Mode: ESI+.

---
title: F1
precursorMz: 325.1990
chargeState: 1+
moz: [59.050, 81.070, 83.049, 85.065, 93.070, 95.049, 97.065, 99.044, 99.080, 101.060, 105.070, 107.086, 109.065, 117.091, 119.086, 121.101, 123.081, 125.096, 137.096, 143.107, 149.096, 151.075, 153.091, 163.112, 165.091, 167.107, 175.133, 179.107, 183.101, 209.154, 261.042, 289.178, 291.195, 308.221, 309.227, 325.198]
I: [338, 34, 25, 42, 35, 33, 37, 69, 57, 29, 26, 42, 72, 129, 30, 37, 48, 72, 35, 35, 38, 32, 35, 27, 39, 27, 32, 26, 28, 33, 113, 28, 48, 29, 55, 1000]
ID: Ion C16H30NaO5+, likely [M+Na]+ of C16H30O5; structure open. This ion alone may not settle the call. Confidence 0.77. Retention time: 3.1 min.
Peak formulas, by exact mass: m/z 325.198 C16H30NaO5+ (precursor) | m/z 209.154 C13H21O2+ | m/z 183.101 C10H15O3+ | m/z 175.133 C9H19O3+ | m/z 167.107 C10H15O2+ | m/z 165.091 C10H13O2+ | m/z 163.112 C11H15O+ | m/z 153.091 C9H13O2+ | m/z 151.075 C9H11O2+ | m/z 149.096 C10H13O+ | m/z 143.107 C8H15O2+ | m/z 137.096 C9H13O+ | m/z 125.096 C8H13O+ | m/z 123.081 C8H11O+ | m/z 121.101 C9H13+ | m/z 119.086 C9H11+ | m/z 117.091 C6H13O2+ | m/z 109.065 C7H9O+ | m/z 107.086 C8H11+ | m/z 105.070 C8H9+ | m/z 101.060 C5H9O2+ | m/z 99.080 C6H11O+ | m/z 99.044 C5H7O2+ | m/z 97.065 C6H9O+ | m/z 95.049 C6H7O+ | m/z 93.070 C7H9+ | m/z 85.065 C5H9O+ | m/z 83.049 C5H7O+ | m/z 81.070 C6H9+ | m/z 59.050 C3H7O+

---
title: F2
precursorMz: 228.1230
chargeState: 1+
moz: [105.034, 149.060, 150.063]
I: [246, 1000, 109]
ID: [M+NH4]+ of C11H14O4, probably 2-(2-Hydroxyethoxy)ethyl benzoate, O=C(OCCOCCO)c1ccccc1. Likely class: Benzene and substituted derivatives. Confidence 0.82. Retention time: 3.2 min.
Peak formulas, by exact mass: m/z 149.060 C9H9O2+ (piece *CCOC(=O)c1ccccc1) | m/z 105.034 C7H5O+ benzoyl
Candidates for C11H14O4 [M+NH4]+, with the chance of each: 2-(2-Hydroxyethoxy)ethyl benzoate, O=C(OCCOCCO)c1ccccc1 (82%) | other (18%)

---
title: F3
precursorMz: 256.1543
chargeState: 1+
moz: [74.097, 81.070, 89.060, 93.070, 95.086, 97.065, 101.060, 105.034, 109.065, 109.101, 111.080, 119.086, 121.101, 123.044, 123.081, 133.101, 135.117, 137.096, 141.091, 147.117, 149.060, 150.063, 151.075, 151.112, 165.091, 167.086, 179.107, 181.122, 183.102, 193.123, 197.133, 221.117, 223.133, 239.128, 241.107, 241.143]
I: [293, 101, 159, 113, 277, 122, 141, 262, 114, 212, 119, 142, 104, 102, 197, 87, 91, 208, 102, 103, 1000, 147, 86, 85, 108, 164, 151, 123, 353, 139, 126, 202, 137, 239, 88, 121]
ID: Composition C13H22NO4+; not identified further. Likely class: Benzene and substituted derivatives. Confidence 0.98. Retention time: 3.2 min.
Peak formulas, by exact mass: m/z 239.128 C13H19O4+ (NH3 lost) | m/z 221.117 C13H17O3+ (H2O + NH3 lost) | m/z 193.123 C12H17O2+ (CH5NO2 lost) | m/z 183.102 C10H15O3+ (C3H7NO lost) | m/z 181.122 C11H17O2+ (C2H5NO2 lost) | m/z 179.107 C11H15O2+ (C2H7NO2 lost) | m/z 167.086 C13H11+ (H11NO4 lost) | m/z 165.091 C10H13O2+ (C3H9NO2 lost) | m/z 151.112 C10H15O+ | m/z 151.075 C9H11O2+ | m/z 147.117 C11H15+ | m/z 141.091 C8H13O2+ | m/z 137.096 C9H13O+ | m/z 135.117 C10H15+ | m/z 133.101 C10H13+ | m/z 123.081 C8H11O+ | m/z 123.044 C7H7O2+ | m/z 121.101 C9H13+ | m/z 119.086 C9H11+ | m/z 111.080 C7H11O+ | m/z 109.101 C8H13+ | m/z 109.065 C7H9O+ | m/z 105.034 C7H5O+ | m/z 101.060 C5H9O2+ | m/z 97.065 C6H9O+ | m/z 95.086 C7H11+ | m/z 93.070 C7H9+ | m/z 89.060 C4H9O2+ | m/z 81.070 C6H9+

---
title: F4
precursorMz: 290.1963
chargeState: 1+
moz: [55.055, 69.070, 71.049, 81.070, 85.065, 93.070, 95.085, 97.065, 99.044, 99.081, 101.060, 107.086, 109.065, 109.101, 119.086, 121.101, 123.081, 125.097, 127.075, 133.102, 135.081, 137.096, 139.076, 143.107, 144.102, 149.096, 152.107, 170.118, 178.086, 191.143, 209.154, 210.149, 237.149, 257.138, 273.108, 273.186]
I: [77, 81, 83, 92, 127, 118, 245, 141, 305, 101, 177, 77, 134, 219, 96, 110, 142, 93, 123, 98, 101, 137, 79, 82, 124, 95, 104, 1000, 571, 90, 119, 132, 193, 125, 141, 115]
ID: Tentative composition C14H28NO5+. Confidence 0.85. Retention time: 3.1 min.
Peak formulas, by exact mass: m/z 237.149 C14H21O3+ (2 H2O + NH3 lost) | m/z 210.149 C12H20NO2+ (C2H8O3 lost) | m/z 209.154 C13H21O2+ (CH7NO3 lost) | m/z 191.143 C13H19O+ (CH9NO4 lost) | m/z 170.118 C9H16NO2+ | m/z 152.107 C9H14NO+ | m/z 149.096 C10H13O+ | m/z 143.107 C8H15O2+ | m/z 139.076 C8H11O2+ | m/z 137.096 C9H13O+ | m/z 135.081 C9H11O+ | m/z 133.102 C10H13+ | m/z 127.075 C7H11O2+ | m/z 125.097 C8H13O+ | m/z 123.081 C8H11O+ | m/z 121.101 C9H13+ | m/z 119.086 C9H11+ | m/z 109.101 C8H13+ | m/z 109.065 C7H9O+ | m/z 107.086 C8H11+ | m/z 101.060 C5H9O2+ | m/z 99.081 C6H11O+ | m/z 99.044 C5H7O2+ | m/z 97.065 C6H9O+ | m/z 95.085 C7H11+ | m/z 93.070 C7H9+ | m/z 85.065 C5H9O+ | m/z 81.070 C6H9+ | m/z 71.049 C4H7O+ | m/z 69.070 C5H9+ | m/z 55.055 C4H7+

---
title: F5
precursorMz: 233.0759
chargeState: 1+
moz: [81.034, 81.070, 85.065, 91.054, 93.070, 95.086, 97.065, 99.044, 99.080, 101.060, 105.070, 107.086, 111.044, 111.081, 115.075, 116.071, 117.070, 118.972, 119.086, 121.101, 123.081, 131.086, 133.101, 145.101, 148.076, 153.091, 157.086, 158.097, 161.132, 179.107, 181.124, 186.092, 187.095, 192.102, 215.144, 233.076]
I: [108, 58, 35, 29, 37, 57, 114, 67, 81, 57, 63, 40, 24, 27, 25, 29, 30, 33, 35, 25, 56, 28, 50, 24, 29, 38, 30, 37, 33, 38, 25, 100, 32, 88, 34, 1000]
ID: Fragments with one fitting formula: 158.097 C11H12N+, 145.101 C11H13+, 133.101 C10H13+, 131.086 C10H11+, 119.086 C9H11+, 117.070 C9H9+, 116.071 C5H10NO2+, 107.086 C8H11+, 105.070 C8H9+, 101.060 C5H9O2+, 99.044 C5H7O2+, 93.070 C7H9+, 91.054 C7H7+, 81.070 C6H9+, 81.034 C5H5O+. Commonly read as 91.054 (benzyl or tropylium), though other structures fit. No formula scored well. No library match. Retention time: 3.1 min.

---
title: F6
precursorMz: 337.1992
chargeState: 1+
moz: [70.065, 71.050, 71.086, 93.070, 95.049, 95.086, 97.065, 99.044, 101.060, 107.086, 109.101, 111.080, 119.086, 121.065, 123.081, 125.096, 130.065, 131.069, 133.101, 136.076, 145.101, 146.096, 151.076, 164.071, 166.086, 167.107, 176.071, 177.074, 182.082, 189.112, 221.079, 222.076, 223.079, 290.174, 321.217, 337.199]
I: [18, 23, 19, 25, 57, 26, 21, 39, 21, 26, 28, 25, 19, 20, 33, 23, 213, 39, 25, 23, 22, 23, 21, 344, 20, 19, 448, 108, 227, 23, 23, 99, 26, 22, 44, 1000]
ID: Fragments with one fitting formula: 146.096 C10H12N+, 136.076 C8H10NO+, 133.101 C10H13+, 130.065 C9H8N+, 125.096 C8H13O+, 123.081 C8H11O+, 111.080 C7H11O+, 109.101 C8H13+, 107.086 C8H11+, 99.044 C5H7O2+, 95.086 C7H11+, 95.049 C6H7O+, 93.070 C7H9+, 71.050 C4H7O+. Commonly read as 130.065 (indole methylene), though other structures fit. No formula scored well. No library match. Retention time: 3.2 min.

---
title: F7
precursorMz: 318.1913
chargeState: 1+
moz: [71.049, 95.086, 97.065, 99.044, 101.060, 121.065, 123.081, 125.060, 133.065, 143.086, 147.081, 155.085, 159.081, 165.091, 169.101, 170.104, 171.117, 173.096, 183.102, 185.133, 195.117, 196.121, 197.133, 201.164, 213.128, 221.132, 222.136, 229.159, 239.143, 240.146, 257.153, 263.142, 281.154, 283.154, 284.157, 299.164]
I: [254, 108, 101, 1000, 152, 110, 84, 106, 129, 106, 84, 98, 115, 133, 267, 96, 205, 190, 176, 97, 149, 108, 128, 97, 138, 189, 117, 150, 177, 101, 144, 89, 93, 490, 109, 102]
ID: Tentative composition C15H28NO6+. Confidence 0.62. Retention time: 3.0 min.
Peak formulas, by exact mass: m/z 283.154 C15H23O5+ (H2O + NH3 lost) | m/z 185.133 C14H17+ | m/z 183.102 C10H15O3+ | m/z 173.096 C12H13O+ | m/z 171.117 C13H15+ | m/z 169.101 C13H13+ | m/z 165.091 C10H13O2+ | m/z 159.081 C11H11O+ | m/z 155.085 C12H11+ | m/z 147.081 C10H11O+ | m/z 143.086 C11H11+ | m/z 133.065 C9H9O+ | m/z 125.060 C7H9O2+ | m/z 123.081 C8H11O+ | m/z 121.065 C8H9O+ | m/z 101.060 C5H9O2+ | m/z 99.044 C5H7O2+ | m/z 97.065 C6H9O+ | m/z 95.086 C7H11+ | m/z 71.049 C4H7O+

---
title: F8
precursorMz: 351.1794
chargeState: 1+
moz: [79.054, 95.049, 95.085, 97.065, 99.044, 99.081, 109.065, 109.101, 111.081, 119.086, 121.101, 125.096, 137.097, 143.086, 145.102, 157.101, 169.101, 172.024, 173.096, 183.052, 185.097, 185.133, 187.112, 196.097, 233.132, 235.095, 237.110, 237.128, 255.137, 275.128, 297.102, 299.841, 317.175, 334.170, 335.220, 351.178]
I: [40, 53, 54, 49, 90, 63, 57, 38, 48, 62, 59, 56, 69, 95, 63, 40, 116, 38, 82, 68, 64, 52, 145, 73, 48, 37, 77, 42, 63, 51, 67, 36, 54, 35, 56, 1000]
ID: Tentative composition C17H28NaO6+. This scan alone may not settle the call. Confidence 0.70. Retention time: 3.1 min.
Peak formulas, by exact mass: m/z 351.178 C17H28NaO6+ (precursor) | m/z 255.137 C17H19O2+ (H9NaO4 lost) | m/z 237.110 C11H18NaO4+ | m/z 235.095 C11H16NaO4+ | m/z 187.112 C13H15O+ | m/z 185.133 C14H17+ | m/z 185.097 C13H13O+ | m/z 173.096 C12H13O+ | m/z 169.101 C13H13+ | m/z 157.101 C12H13+ | m/z 145.102 C11H13+ | m/z 143.086 C11H11+ | m/z 137.097 C9H13O+ | m/z 125.096 C8H13O+ | m/z 121.101 C9H13+ | m/z 119.086 C9H11+ | m/z 111.081 C7H11O+ | m/z 109.101 C8H13+ | m/z 109.065 C7H9O+ | m/z 99.081 C6H11O+ | m/z 99.044 C5H7O2+ | m/z 97.065 C6H9O+ | m/z 95.085 C7H11+ | m/z 95.049 C6H7O+ | m/z 79.054 C6H7+

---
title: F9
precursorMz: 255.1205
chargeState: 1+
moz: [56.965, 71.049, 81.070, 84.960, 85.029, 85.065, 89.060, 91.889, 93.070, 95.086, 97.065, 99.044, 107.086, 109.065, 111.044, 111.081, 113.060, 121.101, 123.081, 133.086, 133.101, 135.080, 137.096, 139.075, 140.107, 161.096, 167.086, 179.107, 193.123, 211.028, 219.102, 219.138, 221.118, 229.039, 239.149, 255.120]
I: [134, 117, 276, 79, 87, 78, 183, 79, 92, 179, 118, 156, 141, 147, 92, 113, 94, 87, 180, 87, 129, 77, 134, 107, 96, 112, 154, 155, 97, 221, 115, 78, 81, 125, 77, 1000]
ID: Tentative composition C11H20NaO5+. This scan alone may not settle the call. Confidence 0.73. Retention time: 3.0 min.
Peak formulas, by exact mass: m/z 255.120 C11H20NaO5+ (precursor) | m/z 179.107 C11H15O2+ (H5NaO3 lost) | m/z 161.096 C11H13O+ (H7NaO4 lost) | m/z 139.075 C8H11O2+ | m/z 137.096 C9H13O+ | m/z 135.080 C9H11O+ | m/z 133.101 C10H13+ | m/z 133.086 C6H13O3+ | m/z 123.081 C8H11O+ | m/z 121.101 C9H13+ | m/z 113.060 C6H9O2+ | m/z 111.081 C7H11O+ | m/z 111.044 C6H7O2+ | m/z 109.065 C7H9O+ | m/z 107.086 C8H11+ | m/z 99.044 C5H7O2+ | m/z 97.065 C6H9O+ | m/z 95.086 C7H11+ | m/z 93.070 C7H9+ | m/z 89.060 C4H9O2+ | m/z 85.065 C5H9O+ | m/z 85.029 C4H5O2+ | m/z 81.070 C6H9+ | m/z 71.049 C4H7O+

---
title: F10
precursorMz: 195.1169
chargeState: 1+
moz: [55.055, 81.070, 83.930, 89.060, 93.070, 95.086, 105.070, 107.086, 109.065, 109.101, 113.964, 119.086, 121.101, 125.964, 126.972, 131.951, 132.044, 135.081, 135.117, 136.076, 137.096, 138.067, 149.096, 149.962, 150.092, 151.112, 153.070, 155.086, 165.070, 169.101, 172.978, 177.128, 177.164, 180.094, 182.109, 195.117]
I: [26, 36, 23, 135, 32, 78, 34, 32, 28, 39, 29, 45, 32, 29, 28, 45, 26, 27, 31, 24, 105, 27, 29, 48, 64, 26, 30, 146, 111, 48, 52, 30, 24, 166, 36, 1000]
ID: Tentative composition C15H15+. Retention time: 3.1 min.

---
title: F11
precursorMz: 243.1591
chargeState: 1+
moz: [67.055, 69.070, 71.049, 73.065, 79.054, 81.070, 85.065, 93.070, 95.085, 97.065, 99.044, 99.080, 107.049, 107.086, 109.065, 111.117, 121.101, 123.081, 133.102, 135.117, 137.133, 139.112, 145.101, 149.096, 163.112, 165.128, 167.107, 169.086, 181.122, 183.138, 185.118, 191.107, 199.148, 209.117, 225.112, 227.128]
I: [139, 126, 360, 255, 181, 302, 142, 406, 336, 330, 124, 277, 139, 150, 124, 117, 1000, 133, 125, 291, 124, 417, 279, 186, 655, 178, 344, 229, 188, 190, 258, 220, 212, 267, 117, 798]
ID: Ion C13H23O4+, likely [M+H]+ of C13H22O4; structure open. Confidence 0.75. Retention time: 3.1 min.
Peak formulas, by exact mass: m/z 227.128 C12H19O4+ (CH4 lost) | m/z 209.117 C12H17O3+ (CH6O lost) | m/z 191.107 C12H15O2+ (CH8O2 lost) | m/z 185.118 C10H17O3+ (C3H6O lost) | m/z 183.138 C11H19O2+ (C2H4O2 lost) | m/z 181.122 C11H17O2+ (C2H6O2 lost) | m/z 169.086 C9H13O3+ (C4H10O lost) | m/z 167.107 C10H15O2+ (C3H8O2 lost) | m/z 165.128 C11H17O+ (C2H6O3 lost) | m/z 163.112 C11H15O+ (C2H8O3 lost) | m/z 149.096 C10H13O+ (C3H10O3 lost) | m/z 145.101 C11H13+ (C2H10O4 lost) | m/z 139.112 C9H15O+ | m/z 137.133 C10H17+ | m/z 135.117 C10H15+ | m/z 133.102 C10H13+ | m/z 123.081 C8H11O+ | m/z 121.101 C9H13+ | m/z 111.117 C8H15+ | m/z 109.065 C7H9O+ | m/z 107.086 C8H11+ | m/z 107.049 C7H7O+ | m/z 99.080 C6H11O+ | m/z 99.044 C5H7O2+ | m/z 97.065 C6H9O+ | m/z 95.085 C7H11+ | m/z 93.070 C7H9+ | m/z 85.065 C5H9O+ | m/z 81.070 C6H9+ | m/z 79.054 C6H7+ | m/z 73.065 C4H9O+ | m/z 71.049 C4H7O+ | m/z 69.070 C5H9+ | m/z 67.055 C5H7+

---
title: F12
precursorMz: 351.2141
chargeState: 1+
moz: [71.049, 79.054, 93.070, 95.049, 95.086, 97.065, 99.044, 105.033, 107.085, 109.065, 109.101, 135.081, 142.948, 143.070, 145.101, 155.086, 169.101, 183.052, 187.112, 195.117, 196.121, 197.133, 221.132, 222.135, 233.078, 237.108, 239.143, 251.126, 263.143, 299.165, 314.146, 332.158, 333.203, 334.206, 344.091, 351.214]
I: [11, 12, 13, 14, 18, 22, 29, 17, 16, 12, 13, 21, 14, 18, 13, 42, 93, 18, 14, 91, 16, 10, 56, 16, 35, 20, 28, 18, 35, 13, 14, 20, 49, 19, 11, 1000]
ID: Ion C18H32NaO5+, likely [M+Na]+ of C18H32O5; structure open. This scan alone may not settle the call. Confidence 0.75. Retention time: 3.2 min.
Peak formulas, by exact mass: m/z 351.214 C18H32NaO5+ (precursor) | m/z 333.203 C18H30NaO4+ (H2O lost) | m/z 251.126 C12H20NaO4+ | m/z 197.133 C15H17+ | m/z 195.117 C15H15+ | m/z 187.112 C13H15O+ | m/z 169.101 C13H13+ | m/z 155.086 C12H11+ | m/z 145.101 C11H13+ | m/z 143.070 C7H11O3+ | m/z 135.081 C9H11O+ | m/z 109.101 C8H13+ | m/z 109.065 C7H9O+ | m/z 107.085 C8H11+ | m/z 105.033 C7H5O+ | m/z 99.044 C5H7O2+ | m/z 97.065 C6H9O+ | m/z 95.086 C7H11+ | m/z 95.049 C6H7O+ | m/z 93.070 C7H9+ | m/z 79.054 C6H7+ | m/z 71.049 C4H7O+

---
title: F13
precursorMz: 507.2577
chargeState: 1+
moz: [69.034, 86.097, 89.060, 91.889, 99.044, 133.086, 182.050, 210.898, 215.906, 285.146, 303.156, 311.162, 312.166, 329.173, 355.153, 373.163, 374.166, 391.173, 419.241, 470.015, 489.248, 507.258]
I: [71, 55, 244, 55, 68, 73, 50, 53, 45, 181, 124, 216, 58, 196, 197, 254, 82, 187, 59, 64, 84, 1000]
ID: Precursor loses H2O to 489.248. Fragments with one fitting formula: 133.086 C6H13O3+, 99.044 C5H7O2+, 89.060 C4H9O2+, 86.097 C5H12N+, 69.034 C4H5O+. Commonly read as 133.086 (polyethylene glycol unit), 89.060 (polyethylene glycol unit), 86.097 (leucine or isoleucine immonium), though other structures fit. No formula scored well. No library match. Retention time: 3.1 min.

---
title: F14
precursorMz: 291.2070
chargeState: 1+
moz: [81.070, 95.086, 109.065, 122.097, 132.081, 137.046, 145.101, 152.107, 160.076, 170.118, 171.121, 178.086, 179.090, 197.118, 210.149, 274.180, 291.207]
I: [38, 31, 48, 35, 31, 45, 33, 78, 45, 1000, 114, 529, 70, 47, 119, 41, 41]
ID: Tentative composition C17H27N2O2+. This scan alone may not settle the call. Confidence 0.79. Retention time: 3.0 min.
Peak formulas, by exact mass: m/z 291.207 C17H27N2O2+ (precursor) | m/z 274.180 C17H24NO2+ (NH3 lost) | m/z 210.149 C12H20NO2+ (C5H7N lost) | m/z 178.086 C10H12NO2+ | m/z 170.118 C9H16NO2+ | m/z 160.076 C10H10NO+ | m/z 152.107 C9H14NO+ | m/z 109.065 C7H9O+

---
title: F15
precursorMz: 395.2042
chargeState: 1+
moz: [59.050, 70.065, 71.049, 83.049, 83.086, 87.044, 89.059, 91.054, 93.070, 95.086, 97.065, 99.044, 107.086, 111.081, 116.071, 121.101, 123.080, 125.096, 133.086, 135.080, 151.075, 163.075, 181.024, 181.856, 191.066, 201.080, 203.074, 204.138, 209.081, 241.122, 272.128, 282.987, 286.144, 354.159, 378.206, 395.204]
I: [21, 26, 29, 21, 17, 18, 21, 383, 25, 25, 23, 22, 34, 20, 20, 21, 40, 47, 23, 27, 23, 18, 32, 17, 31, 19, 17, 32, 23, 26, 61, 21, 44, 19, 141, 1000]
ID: Ion C19H32NaO7+, likely [M+Na]+ of C19H32O7; structure open. This ion alone may not settle the call. Confidence 0.85. Retention time: 3.0 min.
Peak formulas, by exact mass: m/z 395.204 C19H32NaO7+ (precursor) | m/z 241.122 C16H17O2+ | m/z 209.081 C11H13O4+ | m/z 163.075 C10H11O2+ | m/z 151.075 C9H11O2+ | m/z 135.080 C9H11O+ | m/z 133.086 C6H13O3+ | m/z 125.096 C8H13O+ | m/z 123.080 C8H11O+ | m/z 121.101 C9H13+ | m/z 111.081 C7H11O+ | m/z 107.086 C8H11+ | m/z 99.044 C5H7O2+ | m/z 97.065 C6H9O+ | m/z 95.086 C7H11+ | m/z 93.070 C7H9+ | m/z 91.054 C7H7+ | m/z 89.059 C4H9O2+ | m/z 87.044 C4H7O2+ | m/z 83.086 C6H11+ | m/z 83.049 C5H7O+ | m/z 71.049 C4H7O+ | m/z 59.050 C3H7O+

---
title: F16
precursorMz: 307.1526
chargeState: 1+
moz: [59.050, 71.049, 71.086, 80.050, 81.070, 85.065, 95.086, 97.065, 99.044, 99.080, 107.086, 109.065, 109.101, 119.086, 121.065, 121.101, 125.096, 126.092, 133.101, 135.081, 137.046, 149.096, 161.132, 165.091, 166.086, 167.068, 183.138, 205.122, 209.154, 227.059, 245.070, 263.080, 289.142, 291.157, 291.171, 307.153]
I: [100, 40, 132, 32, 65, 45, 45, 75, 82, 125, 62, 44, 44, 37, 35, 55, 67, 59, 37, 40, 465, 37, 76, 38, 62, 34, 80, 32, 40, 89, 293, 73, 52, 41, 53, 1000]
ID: Tentative composition C15H24NaO5+. Retention time: 3.1 min.
